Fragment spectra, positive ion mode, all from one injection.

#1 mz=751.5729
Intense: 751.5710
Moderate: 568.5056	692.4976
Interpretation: Lipid SM 36:2;O2 (C41H81N2O6P, [M+Na]+); chains and positions are not fixed. (p = 0.96). Elutes at 361 s.
Peak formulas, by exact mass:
  692.4976 = C38H72NNaO6P+
  751.5710 = C41H81N2NaO6P+ precursor

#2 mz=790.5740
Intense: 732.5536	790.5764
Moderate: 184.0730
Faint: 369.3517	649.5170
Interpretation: Tentative composition C46H81NO7P+. A better scan would help confirm this. Elutes at 362 s.

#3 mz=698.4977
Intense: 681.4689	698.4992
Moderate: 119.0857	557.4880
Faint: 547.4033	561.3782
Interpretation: Tentative composition C42H68NO7+. (p = 0.58). Elutes at 365 s.
Peak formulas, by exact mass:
  119.0857 = C9H11+
  681.4689 = C42H65O7+
  698.4992 = C42H68NO7+ precursor
Candidates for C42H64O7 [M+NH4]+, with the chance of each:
  CCCCCCCCCCCCCCCCCC(=O)OCC(O)C1OC(c2ccc(C)c(C)c2)OC2COC(c3ccc(C)c(C)c3)OC21, p=0.14
  not listed, p=0.86

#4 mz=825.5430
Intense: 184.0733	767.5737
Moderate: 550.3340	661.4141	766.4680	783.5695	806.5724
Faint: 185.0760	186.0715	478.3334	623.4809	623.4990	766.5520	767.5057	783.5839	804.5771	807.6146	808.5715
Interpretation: Tentative composition C44H78N2O10P+. A better scan would help confirm this. Elutes at 369 s.

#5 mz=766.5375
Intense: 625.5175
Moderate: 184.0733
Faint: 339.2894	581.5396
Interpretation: Composition C43H77NO8P+; not identified further. Elutes at 386 s.

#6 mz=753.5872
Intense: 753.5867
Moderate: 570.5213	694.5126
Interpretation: Lipid SM 36:1;O2 (C41H83N2O6P, [M+Na]+); chains and positions are not fixed. (p = 0.95). Elutes at 391 s.
Peak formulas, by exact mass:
  694.5126 = C38H74NNaO6P+
  753.5867 = C41H83N2NaO6P+ precursor

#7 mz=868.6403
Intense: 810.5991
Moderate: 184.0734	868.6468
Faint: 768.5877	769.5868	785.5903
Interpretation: Tentative composition C49H91NO9P+. This ion alone may not settle the call. (p = 0.55). Elutes at 395 s.
Peak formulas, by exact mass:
  184.0734 = C5H15NO4P+
  768.5877 = C44H83NO7P+
  810.5991 = C46H85NO8P+
  868.6468 = C49H91NO9P+ precursor

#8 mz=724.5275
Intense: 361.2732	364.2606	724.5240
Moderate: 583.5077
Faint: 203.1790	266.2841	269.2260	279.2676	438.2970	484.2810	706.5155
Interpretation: Tentatively the lipid PE O-36:5 (C41H74NO7P, [M+H]+). (p = 0.59). Elutes at 396 s.
Peak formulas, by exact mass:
  203.1790 = C15H23+
  266.2841 = C18H36N+
  269.2260 = C20H29+
  279.2676 = C19H35O+
  361.2732 = C23H37O3+
  364.2606 = C18H39NO4P+
  484.2810 = C25H43NO6P+
  583.5077 = C39H67O3+
  706.5155 = C41H73NO6P+
  724.5240 = C41H75NO7P+ precursor

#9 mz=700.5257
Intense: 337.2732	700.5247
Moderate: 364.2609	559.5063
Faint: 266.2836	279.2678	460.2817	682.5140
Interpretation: Tentatively the lipid PE O-34:3 (C39H74NO7P, [M+H]+). (p = 0.58). Elutes at 401 s.
Peak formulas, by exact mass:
  279.2678 = C19H35O+
  337.2732 = C21H37O3+
  460.2817 = C23H43NO6P+
  559.5063 = C37H67O3+
  700.5247 = C39H75NO7P+ precursor

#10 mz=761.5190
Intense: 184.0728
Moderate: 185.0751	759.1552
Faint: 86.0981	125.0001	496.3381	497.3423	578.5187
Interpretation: Probably SM 38:8;O3, C43H73N2O7P, as [M+H]+. (p = 0.75). Elutes at 403 s.
Peak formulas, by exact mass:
  125.0001 = C2H6O4P+
  184.0728 = C5H15NO4P+

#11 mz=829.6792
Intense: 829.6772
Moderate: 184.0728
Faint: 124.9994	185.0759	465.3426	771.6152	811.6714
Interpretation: Ion C47H94N2O7P+, likely [M+H]+ of C47H93N2O7P; structure open. A better scan would help confirm this. (p = 0.86). Elutes at 415 s.
Peak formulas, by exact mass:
  184.0728 = C5H15NO4P+
  465.3426 = C23H50N2O5P+
  811.6714 = C47H92N2O6P+
  829.6772 = C47H94N2O7P+ precursor

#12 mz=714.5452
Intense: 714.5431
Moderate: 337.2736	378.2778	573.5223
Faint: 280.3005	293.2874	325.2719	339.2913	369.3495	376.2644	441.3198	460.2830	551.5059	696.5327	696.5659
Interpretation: Tentative composition C40H77NO7P+. Elutes at 416 s.
Peak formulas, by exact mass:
  337.2736 = C21H37O3+
  369.3495 = C27H45+
  460.2830 = C23H43NO6P+
  551.5059 = C35H67O4+
  573.5223 = C38H69O3+
  714.5431 = C40H77NO7P+ precursor

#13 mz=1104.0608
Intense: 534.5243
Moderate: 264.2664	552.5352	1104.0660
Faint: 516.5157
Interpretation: Tentative composition C70H139N2O6+. Some main peaks are unassigned, so the spectrum may be mixed. Elutes at 428 s.

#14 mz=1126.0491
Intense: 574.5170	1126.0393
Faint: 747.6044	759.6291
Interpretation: Tentative composition C70H138N2NaO6+. This ion alone may not settle the call. Elutes at 428 s.

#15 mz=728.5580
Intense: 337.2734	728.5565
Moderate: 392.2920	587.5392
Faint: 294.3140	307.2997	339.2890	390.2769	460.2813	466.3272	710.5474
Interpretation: Tentatively the lipid PE O-36:3 (C41H78NO7P, [M+H]+). (p = 0.52). Elutes at 434 s.
Peak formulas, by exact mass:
  307.2997 = C21H39O+
  337.2734 = C21H37O3+
  339.2890 = C21H39O3+
  460.2813 = C23H43NO6P+
  587.5392 = C39H71O3+
  710.5474 = C41H77NO6P+
  728.5565 = C41H79NO7P+ precursor

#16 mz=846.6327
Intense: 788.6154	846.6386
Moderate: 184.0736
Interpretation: Ion C50H89NO7P+, likely [M+H]+ of C50H88NO7P; structure open. (p = 0.75). Elutes at 436 s.
Peak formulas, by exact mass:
  184.0736 = C5H15NO4P+
  846.6386 = C50H89NO7P+ precursor

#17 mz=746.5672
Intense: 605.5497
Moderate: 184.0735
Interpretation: Composition C41H81NO8P+; not identified further. (p = 1.00). Elutes at 444 s.
Peak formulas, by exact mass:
  184.0735 = C5H15NO4P+
  605.5497 = C39H73O4+

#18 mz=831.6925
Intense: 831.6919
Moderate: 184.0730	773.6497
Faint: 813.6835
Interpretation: Probably SM 42:1;O3, C47H95N2O7P, as [M+H]+. A better scan would help confirm this. (p = 0.77). Elutes at 447 s.
Peak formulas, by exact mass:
  184.0730 = C5H15NO4P+
  773.6497 = C44H90N2O6P+
  831.6919 = C47H96N2O7P+ precursor

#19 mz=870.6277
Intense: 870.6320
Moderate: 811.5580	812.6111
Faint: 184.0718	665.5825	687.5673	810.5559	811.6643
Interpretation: Probably PC O-42:6, C50H90NO7P, as [M+Na]+. (p = 0.87). Elutes at 448 s.
Peak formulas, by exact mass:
  811.5580 = C47H81NaO7P+
  870.6320 = C50H90NNaO7P+ precursor

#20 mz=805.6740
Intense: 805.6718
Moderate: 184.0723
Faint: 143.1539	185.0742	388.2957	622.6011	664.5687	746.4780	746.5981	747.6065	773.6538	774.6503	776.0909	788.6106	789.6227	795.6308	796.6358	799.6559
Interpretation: Neutral losses: C3H9N to 746.5981. By mass alone: 143.1539 C8H19N2+. No confident formula. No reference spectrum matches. Elutes at 450 s.

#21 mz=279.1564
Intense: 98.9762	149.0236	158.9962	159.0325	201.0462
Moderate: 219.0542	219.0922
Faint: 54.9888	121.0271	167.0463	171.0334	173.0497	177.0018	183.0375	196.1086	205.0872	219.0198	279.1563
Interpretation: Probably not a sample metabolite as such: calcium adduct ion, CaC10H27N2O4+. (p = 0.73). Elutes at 451 s.

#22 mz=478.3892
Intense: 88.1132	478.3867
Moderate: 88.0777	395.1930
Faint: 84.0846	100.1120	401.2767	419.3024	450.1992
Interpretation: Composition C29H52NO4+; not identified further. A better scan would help confirm this. (p = 0.95). Elutes at 451 s.
Peak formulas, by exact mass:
  88.1132 = C5H14N+
  478.3867 = C29H52NO4+ precursor

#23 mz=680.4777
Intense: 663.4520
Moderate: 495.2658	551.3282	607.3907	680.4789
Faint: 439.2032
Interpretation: Likely Tris(2,4-di-tert-butylphenyl)phosphate, CC(C)(C)c1ccc(OP(=O)(Oc2ccc(C(C)(C)C)cc2C(C)(C)C)Oc2ccc(C(C)(C)C)cc2C(C)(C)C)c(C(C)(C)C)c1 (C42H63O4P, [M+NH4]+). (p = 0.73). Elutes at 452 s.
Peak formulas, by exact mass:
  439.2032 = C26H32O4P+
  495.2658 = C30H40O4P+
  551.3282 = C34H48O4P+
  607.3907 = C38H56O4P+
  663.4520 = C42H64O4P+
  680.4789 = C42H67NO4P+ precursor
Candidates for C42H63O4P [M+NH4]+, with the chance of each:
  Tris(2,4-di-tert-butylphenyl)phosphate, CC(C)(C)c1ccc(OP(=O)(Oc2ccc(C(C)(C)C)cc2C(C)(C)C)Oc2ccc(C(C)(C)C)cc2C(C)(C)C)c(C(C)(C)C)c1, p=0.73
  tris(3,5-ditert-butylphenyl) phosphate, CC(C)(C)c1cc(OP(=O)(Oc2cc(C(C)(C)C)cc(C(C)(C)C)c2)Oc2cc(C(C)(C)C)cc(C(C)(C)C)c2)cc(C(C)(C)C)c1, p=0.04
  not listed, p=0.23

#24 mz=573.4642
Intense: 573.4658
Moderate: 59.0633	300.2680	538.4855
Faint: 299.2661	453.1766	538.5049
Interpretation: Tentative composition C35H66KO3+. This ion alone may not settle the call. Elutes at 454 s.

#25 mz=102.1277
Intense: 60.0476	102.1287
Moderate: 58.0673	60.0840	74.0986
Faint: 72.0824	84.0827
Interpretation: Tentative composition C6H16N+. Elutes at 456 s.

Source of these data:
Species: Homo sapiens
Material: plasma
Clinical group: healthy control
Treatment: rest
Method: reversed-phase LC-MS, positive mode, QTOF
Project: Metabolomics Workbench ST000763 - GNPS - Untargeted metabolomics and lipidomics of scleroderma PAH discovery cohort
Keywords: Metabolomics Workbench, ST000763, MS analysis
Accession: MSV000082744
